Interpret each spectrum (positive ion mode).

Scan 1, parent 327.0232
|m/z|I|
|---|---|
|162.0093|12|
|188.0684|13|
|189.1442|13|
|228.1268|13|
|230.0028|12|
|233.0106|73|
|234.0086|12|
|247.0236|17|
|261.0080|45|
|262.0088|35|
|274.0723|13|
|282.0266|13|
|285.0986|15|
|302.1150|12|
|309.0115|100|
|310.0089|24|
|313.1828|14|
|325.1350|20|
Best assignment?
Losses from the precursor: H2O to 309.0115. Candidate ion formulas, none certain: C16H8FN2O3S+ (score 0.70, explains 53%). The first would be C16H7FN2O3S as [M+H]+. RT = 141 s

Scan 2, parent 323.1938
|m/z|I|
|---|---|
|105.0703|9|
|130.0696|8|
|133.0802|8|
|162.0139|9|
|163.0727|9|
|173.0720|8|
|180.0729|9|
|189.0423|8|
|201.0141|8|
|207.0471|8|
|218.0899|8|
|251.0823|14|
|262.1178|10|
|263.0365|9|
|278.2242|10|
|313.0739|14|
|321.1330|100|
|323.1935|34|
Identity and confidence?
Composition C15H28N2NaO4+; not identified further. Another ion of the same compound would help confirm this. Some main peaks are unassigned, so the spectrum may be mixed. RT = 142 s

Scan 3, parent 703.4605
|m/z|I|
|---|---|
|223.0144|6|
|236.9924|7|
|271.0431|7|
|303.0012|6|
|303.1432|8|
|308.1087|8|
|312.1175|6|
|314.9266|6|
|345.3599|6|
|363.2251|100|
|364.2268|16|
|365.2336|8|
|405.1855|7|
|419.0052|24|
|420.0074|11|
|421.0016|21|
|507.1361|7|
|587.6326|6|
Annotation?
No annotation. RT = 157 s

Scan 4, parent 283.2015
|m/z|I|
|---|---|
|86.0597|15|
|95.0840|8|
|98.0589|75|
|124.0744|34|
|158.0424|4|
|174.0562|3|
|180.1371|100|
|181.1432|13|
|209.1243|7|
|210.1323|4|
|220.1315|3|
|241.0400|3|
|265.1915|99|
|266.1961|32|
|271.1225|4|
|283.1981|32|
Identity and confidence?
Likely formula C15H26N2O3 ([M+H]+, ion C15H27N2O3+). (p = 0.76). RT = 164 s.
Peak formulas, by exact mass: 283.1981 C15H27N2O3+ precursor; 265.1915 C15H25N2O2+ (H2O lost); 180.1371 C11H18NO+; 124.0744 C7H10NO+; 98.0589 C5H8NO+; 86.0597 C4H8NO+

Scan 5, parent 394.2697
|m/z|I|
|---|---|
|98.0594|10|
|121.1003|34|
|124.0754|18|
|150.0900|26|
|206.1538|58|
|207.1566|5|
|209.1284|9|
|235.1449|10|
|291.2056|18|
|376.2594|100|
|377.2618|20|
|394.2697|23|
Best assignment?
Ion formula probably C21H36N3O4+. (p = 0.80). RT = 172 s.
Peak formulas, by exact mass: 394.2697 C21H36N3O4+ precursor; 376.2594 C21H34N3O3+ (H2O lost); 291.2056 C17H27N2O2+; 235.1449 C13H19N2O2+; 209.1284 C11H17N2O2+; 206.1538 C13H20NO+; 150.0900 C9H12NO+; 124.0754 C7H10NO+; 121.1003 C9H13+; 98.0594 C5H8NO+

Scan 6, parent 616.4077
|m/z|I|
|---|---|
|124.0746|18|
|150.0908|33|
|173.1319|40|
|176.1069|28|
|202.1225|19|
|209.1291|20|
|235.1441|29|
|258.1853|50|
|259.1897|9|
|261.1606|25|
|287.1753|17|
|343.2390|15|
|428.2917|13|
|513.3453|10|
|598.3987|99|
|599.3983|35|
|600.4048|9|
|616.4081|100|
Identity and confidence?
Losses from the precursor: H2O to 598.3987. Low-mass fragments fit 173.1319 C13H17+. RT = 183 s

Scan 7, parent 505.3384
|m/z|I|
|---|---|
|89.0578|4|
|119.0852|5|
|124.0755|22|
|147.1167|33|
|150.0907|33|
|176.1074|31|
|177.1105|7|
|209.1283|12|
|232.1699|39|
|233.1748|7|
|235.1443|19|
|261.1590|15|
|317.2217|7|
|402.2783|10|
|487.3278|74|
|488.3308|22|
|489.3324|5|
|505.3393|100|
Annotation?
Losses from the precursor: H2O to 487.3278. Candidate ion formulas, none certain: C27H45N4O5+ (score 0.51, explains 88%). The first would be C27H44N4O5 as [M+H]+. Assuming C27H45N4O5+: fragment formulas: 487.3278 C27H43N4O4+, 317.2217 C19H29N2O2+, 261.1590 C15H21N2O2+, 235.1443 C13H19N2O2+, 232.1699 C15H22NO+, 209.1283 C11H17N2O2+, 176.1074 C11H14NO+, 150.0907 C9H12NO+, 147.1167 C11H15+, 124.0755 C7H10NO+, 119.0852 C9H11+. RT = 185 s

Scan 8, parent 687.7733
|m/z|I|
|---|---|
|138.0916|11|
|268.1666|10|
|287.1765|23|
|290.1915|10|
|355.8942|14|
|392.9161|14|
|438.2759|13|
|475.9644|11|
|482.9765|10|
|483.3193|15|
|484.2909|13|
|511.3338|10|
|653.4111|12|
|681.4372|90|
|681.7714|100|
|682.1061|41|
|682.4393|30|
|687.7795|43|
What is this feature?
Low-mass fragments fit 138.0916 C8H12NO+. RT = 215 s

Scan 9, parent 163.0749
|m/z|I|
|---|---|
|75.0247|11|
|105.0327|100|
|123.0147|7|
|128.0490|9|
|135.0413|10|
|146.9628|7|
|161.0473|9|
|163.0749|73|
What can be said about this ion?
Likely formula C10H10O2 ([M+H]+, ion C10H11O2+). (p = 0.81). RT = 255 s.
Chance of each structure for C10H10O2 [M+H]+: 3-methyl-2,4-benzodioxepine, CC1OC=c2ccccc2=CO1, p=0.42; 1-hexa-1,3,5-triynoxybutan-2-ol, C#CC#CC#COCC(O)CC, p=0.09; Allyl benzoate, C=CCOC(=O)c1ccccc1, p=0.04; other, p=0.45
Peak formulas, by exact mass: 163.0749 C10H11O2+ precursor; 105.0327 C7H5O+ (C3H6O lost)

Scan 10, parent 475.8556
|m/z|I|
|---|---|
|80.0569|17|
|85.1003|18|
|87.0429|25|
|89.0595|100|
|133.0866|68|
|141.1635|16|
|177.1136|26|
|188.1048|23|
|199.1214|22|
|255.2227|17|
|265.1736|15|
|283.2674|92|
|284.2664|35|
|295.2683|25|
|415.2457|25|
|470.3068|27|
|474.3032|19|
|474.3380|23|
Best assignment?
Low-mass fragments fit 141.1635 C10H21+, 133.0866 C6H13O3+, 89.0595 C4H9O2+, 87.0429 C4H7O2+, 85.1003 C6H13+. Possible markers: 133.0866 (polyethylene glycol unit), 89.0595 (polyethylene glycol unit). RT = 450 s

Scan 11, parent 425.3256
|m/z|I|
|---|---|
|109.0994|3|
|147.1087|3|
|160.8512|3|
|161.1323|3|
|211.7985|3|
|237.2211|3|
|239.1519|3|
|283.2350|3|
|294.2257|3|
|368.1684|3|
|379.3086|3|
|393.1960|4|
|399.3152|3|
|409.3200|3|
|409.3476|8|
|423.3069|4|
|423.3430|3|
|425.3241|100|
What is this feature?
Low-mass fragments fit 161.1323 C12H17+. RT = 480 s

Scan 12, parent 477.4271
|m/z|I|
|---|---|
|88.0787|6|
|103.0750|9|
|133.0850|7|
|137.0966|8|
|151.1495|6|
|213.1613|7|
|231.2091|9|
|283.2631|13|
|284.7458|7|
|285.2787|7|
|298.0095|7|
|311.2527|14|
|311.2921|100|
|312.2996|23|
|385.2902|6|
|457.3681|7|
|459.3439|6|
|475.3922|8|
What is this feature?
Low-mass fragments fit 137.0966 C9H13O+. Candidate ion formulas, none certain: C31H57O3+ (score 0.20, explains 43%). RT = 492 s

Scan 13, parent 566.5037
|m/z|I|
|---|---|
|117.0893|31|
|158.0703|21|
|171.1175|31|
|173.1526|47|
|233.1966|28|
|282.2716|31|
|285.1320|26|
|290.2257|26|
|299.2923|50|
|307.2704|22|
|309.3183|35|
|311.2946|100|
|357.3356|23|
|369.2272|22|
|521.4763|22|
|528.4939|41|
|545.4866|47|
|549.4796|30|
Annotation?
Low-mass fragments fit 171.1175 C13H15+, 158.0703 C9H8N3+. RT = 523 s

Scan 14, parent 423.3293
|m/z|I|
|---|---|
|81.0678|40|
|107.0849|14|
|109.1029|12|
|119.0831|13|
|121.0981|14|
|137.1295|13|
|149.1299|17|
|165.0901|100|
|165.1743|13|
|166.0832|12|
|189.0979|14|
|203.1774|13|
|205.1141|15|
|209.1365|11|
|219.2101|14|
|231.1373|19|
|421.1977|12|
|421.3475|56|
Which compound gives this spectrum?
Low-mass fragments fit 107.0849 C8H11+. RT = 528 s

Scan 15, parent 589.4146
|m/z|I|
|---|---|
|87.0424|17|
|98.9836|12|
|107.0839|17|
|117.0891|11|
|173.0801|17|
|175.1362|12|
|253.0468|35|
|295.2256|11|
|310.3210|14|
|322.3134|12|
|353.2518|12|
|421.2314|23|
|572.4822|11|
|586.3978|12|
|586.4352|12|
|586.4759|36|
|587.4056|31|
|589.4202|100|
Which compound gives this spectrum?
Not annotated. RT = 540 s

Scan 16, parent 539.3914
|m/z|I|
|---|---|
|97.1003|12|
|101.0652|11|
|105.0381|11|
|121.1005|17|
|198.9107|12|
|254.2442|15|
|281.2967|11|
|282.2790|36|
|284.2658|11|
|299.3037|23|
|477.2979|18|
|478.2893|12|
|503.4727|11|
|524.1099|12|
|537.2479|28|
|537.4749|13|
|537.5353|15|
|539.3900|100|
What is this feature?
Low-mass fragments fit 121.1005 C9H13+, 97.1003 C7H13+. RT = 541 s

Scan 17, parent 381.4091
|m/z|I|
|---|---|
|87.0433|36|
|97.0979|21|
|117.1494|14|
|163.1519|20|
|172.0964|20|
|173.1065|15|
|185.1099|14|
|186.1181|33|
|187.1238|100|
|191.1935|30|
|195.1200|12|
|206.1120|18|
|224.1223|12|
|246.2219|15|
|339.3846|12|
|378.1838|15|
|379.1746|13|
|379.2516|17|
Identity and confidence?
Low-mass fragments fit 173.1065 C11H13N2+, 87.0433 C4H7O2+. RT = 596 s

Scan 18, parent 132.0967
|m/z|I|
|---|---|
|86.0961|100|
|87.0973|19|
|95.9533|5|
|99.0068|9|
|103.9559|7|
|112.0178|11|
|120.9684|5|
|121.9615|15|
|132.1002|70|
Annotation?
No annotation. RT = 610 s

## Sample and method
Sample origin: Homo sapiens
Instrument: maXis
Preparation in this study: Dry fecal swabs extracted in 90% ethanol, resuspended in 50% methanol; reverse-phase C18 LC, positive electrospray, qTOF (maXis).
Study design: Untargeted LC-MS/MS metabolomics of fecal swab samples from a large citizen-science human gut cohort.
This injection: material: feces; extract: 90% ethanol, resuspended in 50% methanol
Dataset: AmericanGut3K dataset
MassIVE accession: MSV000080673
